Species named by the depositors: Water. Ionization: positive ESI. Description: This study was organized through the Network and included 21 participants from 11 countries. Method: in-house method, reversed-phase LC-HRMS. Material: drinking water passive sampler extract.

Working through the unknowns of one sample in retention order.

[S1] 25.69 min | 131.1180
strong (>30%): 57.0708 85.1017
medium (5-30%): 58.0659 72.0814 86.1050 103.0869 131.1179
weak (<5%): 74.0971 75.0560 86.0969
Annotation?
Fragment formulas: 103.0869 C4H11N2O+, 72.0814 C4H10N+, 57.0708 C4H9+. Likely formula C6H14N2O ([M+H]+, ion C6H15N2O+).

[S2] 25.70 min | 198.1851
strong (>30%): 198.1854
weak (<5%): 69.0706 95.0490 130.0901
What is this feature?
Fragments: 95.0490 C6H7O+, 69.0706 C5H9+. Best ion formula, uncertain: C12H24NO+.

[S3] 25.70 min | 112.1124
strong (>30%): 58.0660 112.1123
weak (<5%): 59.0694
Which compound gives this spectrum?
Best ion formula, uncertain: C7H14N+. The call may need more than this one scan.
Chance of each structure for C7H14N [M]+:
- 0.22 1,1-dimethyl-3,6-dihydro-2H-pyridin-1-ium, C[N+]1(C)CC=CCC1
- 0.78 not listed

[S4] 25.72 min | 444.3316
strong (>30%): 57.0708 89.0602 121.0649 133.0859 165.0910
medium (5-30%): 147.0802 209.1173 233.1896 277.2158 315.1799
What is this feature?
Fragment formulas: 315.1799 C16H27O6+, 165.0910 C10H13O2+, 121.0649 C8H9O+, 57.0708 C4H9+. [M+NH4]+ of C24H42O6, probably CC(C)(C)CC(C)(C)c1ccc(OCCOCCOCCOCCOCCO)cc1.
Chance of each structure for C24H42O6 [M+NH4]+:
- 0.75 CC(C)(C)CC(C)(C)c1ccc(OCCOCCOCCOCCOCCO)cc1
- 0.25 not listed

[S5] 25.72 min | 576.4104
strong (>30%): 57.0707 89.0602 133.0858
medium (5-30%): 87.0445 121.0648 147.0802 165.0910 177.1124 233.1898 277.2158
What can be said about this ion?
[M+NH4]+ of C30H54O9, probably Anapoe-X-114, CC(C)(C)CC(C)(C)c1ccc(OCCOCCOCCOCCOCCOCCOCCOCCO)cc1. Class: Benzene and substituted derivatives.
Chance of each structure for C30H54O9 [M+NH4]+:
- 0.72 Anapoe-X-114, CC(C)(C)CC(C)(C)c1ccc(OCCOCCOCCOCCOCCOCCOCCOCCO)cc1
- 0.28 not listed

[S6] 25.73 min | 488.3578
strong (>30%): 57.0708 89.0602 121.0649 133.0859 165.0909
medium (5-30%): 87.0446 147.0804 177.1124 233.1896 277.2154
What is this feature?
Main product ions: 233.1896 C16H25O+, 165.0909 C10H13O2+, 121.0649 C8H9O+, 57.0708 C4H9+. [M+NH4]+ of C26H46O7, probably CC(C)(C)CC(C)(C)c1ccc(OCCOCCOCCOCCOCCOCCO)cc1.
Chance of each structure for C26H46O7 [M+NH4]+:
- 0.77 CC(C)(C)CC(C)(C)c1ccc(OCCOCCOCCOCCOCCOCCO)cc1
- 0.23 not listed

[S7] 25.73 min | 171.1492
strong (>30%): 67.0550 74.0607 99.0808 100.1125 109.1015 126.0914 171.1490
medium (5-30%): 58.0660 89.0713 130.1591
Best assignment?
Peaks explained: 100.1125 C6H14N+, 74.0607 C3H8NO+. Likely formula C9H18N2O ([M+H]+, ion C9H19N2O+).

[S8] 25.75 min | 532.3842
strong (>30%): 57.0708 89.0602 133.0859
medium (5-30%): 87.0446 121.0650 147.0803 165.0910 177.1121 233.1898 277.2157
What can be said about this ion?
Main product ions: 165.0910 C10H13O2+, 121.0650 C8H9O+, 57.0708 C4H9+. [M+NH4]+ of C28H50O8, probably CC(C)(C)CC(C)(C)c1ccc(OCCOCCOCCOCCOCCOCCOCCO)cc1.
Chance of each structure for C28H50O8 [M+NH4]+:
- 0.78 CC(C)(C)CC(C)(C)c1ccc(OCCOCCOCCOCCOCCOCCOCCO)cc1
- 0.22 not listed

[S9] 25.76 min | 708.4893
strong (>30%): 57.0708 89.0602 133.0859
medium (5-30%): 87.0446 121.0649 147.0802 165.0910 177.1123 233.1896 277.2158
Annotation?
Fragments: 133.0859 C6H13O3+, 89.0602 C4H9O2+, 57.0708 C4H9+. [M+NH4]+ of C36H66O12, probably Octoxynol-11, CC(C)(C)CC(C)(C)c1ccc(OCCOCCOCCOCCOCCOCCOCCOCCOCCOCCOCCO)cc1.
Chance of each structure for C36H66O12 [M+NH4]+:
- 0.76 Octoxynol-11, CC(C)(C)CC(C)(C)c1ccc(OCCOCCOCCOCCOCCOCCOCCOCCOCCOCCOCCO)cc1
- 0.03 CCCCCCCCc1ccc(OCCOCCOCCOCCOCCOCCOCCOCCOCCOCCOCCO)cc1
- 0.21 not listed

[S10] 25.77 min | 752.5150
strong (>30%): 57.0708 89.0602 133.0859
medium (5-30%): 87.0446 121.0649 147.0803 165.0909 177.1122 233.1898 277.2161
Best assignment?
Main product ions: 133.0859 C6H13O3+, 89.0602 C4H9O2+, 87.0446 C4H7O2+, 57.0708 C4H9+. [M+NH4]+ of C38H70O13, probably CC(C)(C)CC(C)(C)c1ccc(OCCOCCOCCOCCOCCOCCOCCOCCOCCOCCOCCOCCO)cc1. Class: Benzene and substituted derivatives.
Chance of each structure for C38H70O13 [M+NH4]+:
- 0.75 CC(C)(C)CC(C)(C)c1ccc(OCCOCCOCCOCCOCCOCCOCCOCCOCCOCCOCCOCCO)cc1
- 0.04 CCCCCCCCc1ccc(OCCOCCOCCOCCOCCOCCOCCOCCOCCOCCOCCOCCO)cc1
- 0.21 not listed

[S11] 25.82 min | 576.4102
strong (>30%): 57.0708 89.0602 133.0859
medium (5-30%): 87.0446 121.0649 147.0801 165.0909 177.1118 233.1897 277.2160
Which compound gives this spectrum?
Main product ions: 89.0602 C4H9O2+, 57.0708 C4H9+. [M+NH4]+ of C30H54O9, probably Anapoe-X-114, CC(C)(C)CC(C)(C)c1ccc(OCCOCCOCCOCCOCCOCCOCCOCCO)cc1.
Chance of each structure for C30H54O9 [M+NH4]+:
- 0.72 Anapoe-X-114, CC(C)(C)CC(C)(C)c1ccc(OCCOCCOCCOCCOCCOCCOCCOCCO)cc1
- 0.28 not listed

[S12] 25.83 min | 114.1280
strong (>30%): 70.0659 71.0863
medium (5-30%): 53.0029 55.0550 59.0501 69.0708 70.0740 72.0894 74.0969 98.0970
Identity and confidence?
Best ion formula, uncertain: C7H16N+.

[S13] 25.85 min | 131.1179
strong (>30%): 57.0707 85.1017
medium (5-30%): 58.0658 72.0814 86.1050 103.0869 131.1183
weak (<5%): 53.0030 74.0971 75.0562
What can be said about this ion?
Assigned ions: 72.0814 C4H10N+, 57.0707 C4H9+. Likely formula C6H14N2O ([M+H]+, ion C6H15N2O+).

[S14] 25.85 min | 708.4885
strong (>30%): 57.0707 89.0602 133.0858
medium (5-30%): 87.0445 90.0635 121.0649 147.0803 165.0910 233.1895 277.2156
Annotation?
Main product ions: 277.2156 C18H29O2+, 233.1895 C16H25O+, 133.0858 C6H13O3+, 89.0602 C4H9O2+, 87.0445 C4H7O2+, 57.0707 C4H9+. [M+NH4]+ of C36H66O12, probably Octoxynol-11, CC(C)(C)CC(C)(C)c1ccc(OCCOCCOCCOCCOCCOCCOCCOCCOCCOCCOCCO)cc1. Class: Benzene and substituted derivatives.
Chance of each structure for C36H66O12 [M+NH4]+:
- 0.76 Octoxynol-11, CC(C)(C)CC(C)(C)c1ccc(OCCOCCOCCOCCOCCOCCOCCOCCOCCOCCOCCO)cc1
- 0.03 CCCCCCCCc1ccc(OCCOCCOCCOCCOCCOCCOCCOCCOCCOCCOCCO)cc1
- 0.21 not listed

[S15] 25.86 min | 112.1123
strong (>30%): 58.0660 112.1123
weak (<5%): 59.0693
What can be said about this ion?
Best ion formula, uncertain: C7H14N+. The call may need more than this one scan.
Chance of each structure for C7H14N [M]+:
- 0.22 1,1-dimethyl-3,6-dihydro-2H-pyridin-1-ium, C[N+]1(C)CC=CCC1
- 0.78 not listed

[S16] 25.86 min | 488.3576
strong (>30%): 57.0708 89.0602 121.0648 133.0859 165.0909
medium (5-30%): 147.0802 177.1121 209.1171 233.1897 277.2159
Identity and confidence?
Main product ions: 233.1897 C16H25O+, 209.1171 C12H17O3+, 165.0909 C10H13O2+, 147.0802 C10H11O+, 121.0648 C8H9O+, 57.0708 C4H9+. [M+NH4]+ of C26H46O7, probably CC(C)(C)CC(C)(C)c1ccc(OCCOCCOCCOCCOCCOCCO)cc1.
Chance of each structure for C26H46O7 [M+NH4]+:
- 0.77 CC(C)(C)CC(C)(C)c1ccc(OCCOCCOCCOCCOCCOCCO)cc1
- 0.23 not listed

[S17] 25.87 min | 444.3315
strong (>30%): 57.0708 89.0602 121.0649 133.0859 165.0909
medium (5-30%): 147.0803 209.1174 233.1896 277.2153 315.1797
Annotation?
Fragments: 315.1797 C16H27O6+, 233.1896 C16H25O+, 209.1174 C12H17O3+, 165.0909 C10H13O2+, 121.0649 C8H9O+, 57.0708 C4H9+. [M+NH4]+ of C24H42O6, probably CC(C)(C)CC(C)(C)c1ccc(OCCOCCOCCOCCOCCO)cc1.
Chance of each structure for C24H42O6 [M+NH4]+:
- 0.75 CC(C)(C)CC(C)(C)c1ccc(OCCOCCOCCOCCOCCO)cc1
- 0.25 not listed

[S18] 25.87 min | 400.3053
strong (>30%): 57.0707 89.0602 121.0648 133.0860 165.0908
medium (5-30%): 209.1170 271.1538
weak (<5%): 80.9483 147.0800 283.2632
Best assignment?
Fragment formulas: 121.0648 C8H9O+, 57.0707 C4H9+. [M+NH4]+ of C22H38O5, probably Triton X-45(n=4), CC(C)(C)CC(C)(C)c1ccc(OCCOCCOCCOCCO)cc1.
Chance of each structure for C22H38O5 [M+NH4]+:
- 0.78 Triton X-45(n=4), CC(C)(C)CC(C)(C)c1ccc(OCCOCCOCCOCCO)cc1
- 0.22 not listed

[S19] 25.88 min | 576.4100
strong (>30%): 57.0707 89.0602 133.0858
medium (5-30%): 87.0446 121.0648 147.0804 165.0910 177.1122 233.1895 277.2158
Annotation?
[M+NH4]+ of C30H54O9, probably Anapoe-X-114, CC(C)(C)CC(C)(C)c1ccc(OCCOCCOCCOCCOCCOCCOCCOCCO)cc1. Class: Benzene and substituted derivatives.
Chance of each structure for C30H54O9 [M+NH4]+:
- 0.72 Anapoe-X-114, CC(C)(C)CC(C)(C)c1ccc(OCCOCCOCCOCCOCCOCCOCCOCCO)cc1
- 0.28 not listed

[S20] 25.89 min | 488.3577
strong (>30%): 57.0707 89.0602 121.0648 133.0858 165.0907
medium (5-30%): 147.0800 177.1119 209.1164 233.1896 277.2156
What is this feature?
Fragment formulas: 233.1896 C16H25O+, 165.0907 C10H13O2+, 121.0648 C8H9O+, 57.0707 C4H9+. [M+NH4]+ of C26H46O7, probably CC(C)(C)CC(C)(C)c1ccc(OCCOCCOCCOCCOCCOCCO)cc1.
Chance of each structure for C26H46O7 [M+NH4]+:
- 0.77 CC(C)(C)CC(C)(C)c1ccc(OCCOCCOCCOCCOCCOCCO)cc1
- 0.23 not listed

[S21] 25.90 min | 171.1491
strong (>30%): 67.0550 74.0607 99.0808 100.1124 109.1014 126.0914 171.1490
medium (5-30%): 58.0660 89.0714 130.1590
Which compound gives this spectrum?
Fragment formulas: 126.0914 C7H12NO+, 109.1014 C8H13+, 100.1124 C6H14N+, 99.0808 C6H11O+, 74.0607 C3H8NO+, 67.0550 C5H7+. Likely formula C9H18N2O ([M+H]+, ion C9H19N2O+).

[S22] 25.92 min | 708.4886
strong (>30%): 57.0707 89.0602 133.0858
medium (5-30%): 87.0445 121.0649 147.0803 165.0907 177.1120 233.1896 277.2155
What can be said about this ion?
Assigned ions: 133.0858 C6H13O3+, 89.0602 C4H9O2+, 57.0707 C4H9+. [M+NH4]+ of C36H66O12, probably Octoxynol-11, CC(C)(C)CC(C)(C)c1ccc(OCCOCCOCCOCCOCCOCCOCCOCCOCCOCCOCCO)cc1.
Chance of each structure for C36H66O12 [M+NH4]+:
- 0.76 Octoxynol-11, CC(C)(C)CC(C)(C)c1ccc(OCCOCCOCCOCCOCCOCCOCCOCCOCCOCCOCCO)cc1
- 0.03 CCCCCCCCc1ccc(OCCOCCOCCOCCOCCOCCOCCOCCOCCOCCOCCO)cc1
- 0.21 not listed

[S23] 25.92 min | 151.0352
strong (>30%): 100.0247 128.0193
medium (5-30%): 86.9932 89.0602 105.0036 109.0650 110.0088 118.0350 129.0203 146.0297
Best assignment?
Likely magnesium adduct ion: MgC5H7N2O2+.

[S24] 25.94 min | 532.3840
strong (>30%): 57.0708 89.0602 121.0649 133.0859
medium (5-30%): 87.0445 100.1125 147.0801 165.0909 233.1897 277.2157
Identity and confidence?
Main product ions: 121.0649 C8H9O+, 57.0708 C4H9+. [M+NH4]+ of C28H50O8, probably CC(C)(C)CC(C)(C)c1ccc(OCCOCCOCCOCCOCCOCCOCCO)cc1. Class: Benzene and substituted derivatives.
Chance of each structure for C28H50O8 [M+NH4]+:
- 0.78 CC(C)(C)CC(C)(C)c1ccc(OCCOCCOCCOCCOCCOCCOCCO)cc1
- 0.22 not listed

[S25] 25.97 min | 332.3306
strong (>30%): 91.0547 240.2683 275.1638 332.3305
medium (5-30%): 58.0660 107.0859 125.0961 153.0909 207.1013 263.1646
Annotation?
Fragments: 240.2683 C16H34N+, 107.0859 C8H11+, 91.0547 C7H7+, 58.0660 C3H8N+. [M]+ of C23H42N; probably Benzyl-dimethyl-tetradecylammonium, CCCCCCCCCCCCCC[N+](C)(C)Cc1ccccc1 or a near isomer.
Chance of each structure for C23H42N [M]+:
- 0.73 Benzyl-dimethyl-tetradecylammonium, CCCCCCCCCCCCCC[N+](C)(C)Cc1ccccc1
- 0.27 not listed

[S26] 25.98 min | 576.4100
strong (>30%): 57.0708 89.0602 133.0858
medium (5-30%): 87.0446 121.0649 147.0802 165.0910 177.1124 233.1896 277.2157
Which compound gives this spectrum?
Fragments: 277.2157 C18H29O2+, 165.0910 C10H13O2+, 133.0858 C6H13O3+, 121.0649 C8H9O+, 89.0602 C4H9O2+, 57.0708 C4H9+. [M+NH4]+ of C30H54O9, probably Anapoe-X-114, CC(C)(C)CC(C)(C)c1ccc(OCCOCCOCCOCCOCCOCCOCCOCCO)cc1.
Chance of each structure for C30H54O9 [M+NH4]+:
- 0.72 Anapoe-X-114, CC(C)(C)CC(C)(C)c1ccc(OCCOCCOCCOCCOCCOCCOCCOCCO)cc1
- 0.28 not listed

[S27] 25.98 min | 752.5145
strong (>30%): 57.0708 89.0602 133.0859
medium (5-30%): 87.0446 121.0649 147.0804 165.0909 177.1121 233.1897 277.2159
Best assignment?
Assigned ions: 277.2159 C18H29O2+, 233.1897 C16H25O+, 133.0859 C6H13O3+, 89.0602 C4H9O2+, 87.0446 C4H7O2+, 57.0708 C4H9+. [M+NH4]+ of C38H70O13, probably CC(C)(C)CC(C)(C)c1ccc(OCCOCCOCCOCCOCCOCCOCCOCCOCCOCCOCCOCCO)cc1. Class: Benzene and substituted derivatives.
Chance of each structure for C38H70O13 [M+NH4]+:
- 0.75 CC(C)(C)CC(C)(C)c1ccc(OCCOCCOCCOCCOCCOCCOCCOCCOCCOCCOCCOCCO)cc1
- 0.04 CCCCCCCCc1ccc(OCCOCCOCCOCCOCCOCCOCCOCCOCCOCCOCCOCCO)cc1
- 0.21 not listed

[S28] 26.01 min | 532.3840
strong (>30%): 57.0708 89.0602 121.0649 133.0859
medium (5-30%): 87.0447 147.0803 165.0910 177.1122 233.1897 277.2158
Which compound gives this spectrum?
Peaks explained: 277.2158 C18H29O2+, 165.0910 C10H13O2+, 121.0649 C8H9O+, 57.0708 C4H9+. [M+NH4]+ of C28H50O8, probably CC(C)(C)CC(C)(C)c1ccc(OCCOCCOCCOCCOCCOCCOCCO)cc1.
Chance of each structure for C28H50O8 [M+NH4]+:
- 0.78 CC(C)(C)CC(C)(C)c1ccc(OCCOCCOCCOCCOCCOCCOCCO)cc1
- 0.22 not listed

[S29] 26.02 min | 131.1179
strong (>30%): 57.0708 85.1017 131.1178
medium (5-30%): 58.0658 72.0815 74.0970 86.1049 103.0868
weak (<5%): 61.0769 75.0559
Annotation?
Main product ions: 72.0815 C4H10N+, 57.0708 C4H9+. Likely formula C6H14N2O ([M+H]+, ion C6H15N2O+).

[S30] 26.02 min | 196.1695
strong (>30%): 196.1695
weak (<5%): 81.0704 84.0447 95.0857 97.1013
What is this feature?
Fragment formulas: 84.0447 C4H6NO+, 81.0704 C6H9+. Likely formula C12H21NO ([M+H]+, ion C12H22NO+).
Chance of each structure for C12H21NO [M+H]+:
- 0.09 Cornifronin A, CCCCC(C)C=C(C)C=CC(N)=O
- 0.03 5-[(1-methylcyclohexyl)methyl]pyrrolidin-2-one, CC1(CC2CCC(=O)N2)CCCCC1
- 0.88 not listed

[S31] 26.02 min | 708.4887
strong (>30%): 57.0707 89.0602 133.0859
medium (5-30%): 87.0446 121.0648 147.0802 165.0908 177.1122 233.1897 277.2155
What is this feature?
Peaks explained: 89.0602 C4H9O2+, 57.0707 C4H9+. [M+NH4]+ of C36H66O12, probably Octoxynol-11, CC(C)(C)CC(C)(C)c1ccc(OCCOCCOCCOCCOCCOCCOCCOCCOCCOCCOCCO)cc1.
Chance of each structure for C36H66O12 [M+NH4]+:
- 0.76 Octoxynol-11, CC(C)(C)CC(C)(C)c1ccc(OCCOCCOCCOCCOCCOCCOCCOCCOCCOCCOCCO)cc1
- 0.03 CCCCCCCCc1ccc(OCCOCCOCCOCCOCCOCCOCCOCCOCCOCCOCCO)cc1
- 0.21 not listed

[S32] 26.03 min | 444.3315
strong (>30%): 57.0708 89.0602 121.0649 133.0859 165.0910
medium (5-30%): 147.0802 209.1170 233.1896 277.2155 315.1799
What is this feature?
[M+NH4]+ of C24H42O6, probably CC(C)(C)CC(C)(C)c1ccc(OCCOCCOCCOCCOCCO)cc1.
Chance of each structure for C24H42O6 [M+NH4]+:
- 0.75 CC(C)(C)CC(C)(C)c1ccc(OCCOCCOCCOCCOCCO)cc1
- 0.25 not listed

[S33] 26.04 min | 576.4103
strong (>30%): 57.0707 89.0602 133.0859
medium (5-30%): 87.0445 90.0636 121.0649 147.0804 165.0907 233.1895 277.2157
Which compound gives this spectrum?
Fragments: 133.0859 C6H13O3+, 89.0602 C4H9O2+, 57.0707 C4H9+. [M+NH4]+ of C30H54O9, probably Anapoe-X-114, CC(C)(C)CC(C)(C)c1ccc(OCCOCCOCCOCCOCCOCCOCCOCCO)cc1.
Chance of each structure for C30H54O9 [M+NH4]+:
- 0.72 Anapoe-X-114, CC(C)(C)CC(C)(C)c1ccc(OCCOCCOCCOCCOCCOCCOCCOCCO)cc1
- 0.28 not listed

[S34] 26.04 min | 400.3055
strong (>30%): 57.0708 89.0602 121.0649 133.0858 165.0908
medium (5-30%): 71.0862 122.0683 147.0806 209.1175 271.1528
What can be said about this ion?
Peaks explained: 209.1175 C12H17O3+, 165.0908 C10H13O2+, 121.0649 C8H9O+, 57.0708 C4H9+. [M+NH4]+ of C22H38O5, probably Triton X-45(n=4), CC(C)(C)CC(C)(C)c1ccc(OCCOCCOCCOCCO)cc1.
Chance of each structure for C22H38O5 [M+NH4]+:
- 0.72 Triton X-45(n=4), CC(C)(C)CC(C)(C)c1ccc(OCCOCCOCCOCCO)cc1
- 0.28 not listed
